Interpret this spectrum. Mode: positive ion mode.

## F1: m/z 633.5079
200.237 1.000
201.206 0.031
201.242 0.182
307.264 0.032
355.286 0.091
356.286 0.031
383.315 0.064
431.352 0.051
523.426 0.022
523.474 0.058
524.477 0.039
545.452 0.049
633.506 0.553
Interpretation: Best ion formula, uncertain: C37H70NaO6+. This scan alone may not settle the call. Much of the strong signal is not assigned to this ion. RT = 633 s

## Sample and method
Acquired on: maXis
Study design: Untargeted LC-MS/MS metabolomics of non-fermented liquid foods and beverages such as sauces, juices, milks and sodas, from the Global FoodOmics project. Samples are ethanol extracts of diverse food items, with blanks and a standard mix as controls.
Run type: blank
Method: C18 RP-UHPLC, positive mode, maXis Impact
Dataset: GFOP - Food - Plate8 normalLQ
Tags: Global FoodOmics, GFOP, food, beverage, liquid, metabolome
